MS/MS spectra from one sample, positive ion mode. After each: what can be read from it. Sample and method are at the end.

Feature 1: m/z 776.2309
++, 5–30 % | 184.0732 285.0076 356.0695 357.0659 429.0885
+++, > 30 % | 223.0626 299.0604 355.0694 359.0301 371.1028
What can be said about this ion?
Likely siloxane background ion. tR 631 s.

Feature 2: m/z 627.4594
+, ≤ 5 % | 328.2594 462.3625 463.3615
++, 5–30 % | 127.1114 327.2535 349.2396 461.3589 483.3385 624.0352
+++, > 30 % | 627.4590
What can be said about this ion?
Fragments: 327.2535 C19H35O4+, 127.1114 C8H15O+. C37H64NaO6+; most likely C37H64O6 as [M+Na]+. No structure assigned. tR 683 s.

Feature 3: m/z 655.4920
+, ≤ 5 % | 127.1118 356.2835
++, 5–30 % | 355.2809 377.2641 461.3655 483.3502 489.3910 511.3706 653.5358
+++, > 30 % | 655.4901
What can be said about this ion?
Tentative composition C39H68NaO6+. This scan alone may not settle the call. tR 712 s.

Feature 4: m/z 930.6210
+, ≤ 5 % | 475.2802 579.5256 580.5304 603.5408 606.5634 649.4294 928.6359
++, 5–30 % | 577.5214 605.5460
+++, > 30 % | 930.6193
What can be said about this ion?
Tentative composition C51H90NNaO10P+. tR 675 s.
Possible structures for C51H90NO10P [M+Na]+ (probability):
  CCCCCc1oc(CCCCCCCCCCCCC(=O)OC(COC(=O)CCCCCCCCCCc2oc(CCCCC)c(C)c2C)COP(=O)(O)OCCN)c(C)c1C, p=11%
  PE(DiMe(13,5)/DiMe(11,5)), CCCCCc1oc(CCCCCCCCCCCCC(=O)OCC(COP(=O)(O)OCCN)OC(=O)CCCCCCCCCCc2oc(CCCCC)c(C)c2C)c(C)c1C, p=4%
  something else, p=85%

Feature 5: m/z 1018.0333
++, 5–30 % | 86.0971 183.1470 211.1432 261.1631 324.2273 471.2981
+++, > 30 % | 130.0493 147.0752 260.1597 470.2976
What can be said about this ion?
Small ions: 147.0752 C5H11N2O3+, 130.0493 C5H8NO3+. No formula scored well. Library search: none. tR 304 s.

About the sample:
Source given for the study: food metagenome
Acquired on: maXis
Study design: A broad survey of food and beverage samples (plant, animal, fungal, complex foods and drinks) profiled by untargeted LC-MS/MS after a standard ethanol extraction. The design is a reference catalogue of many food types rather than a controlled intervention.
Setting: liquid
Material: Pediasure_infant_formula_ready_to_feed
Extract: ethanol-water (9:1)
Method: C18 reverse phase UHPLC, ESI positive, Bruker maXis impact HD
Food category: food_source_complex
Dataset: GFOP - Food - Beverage - Data set 1
Accession: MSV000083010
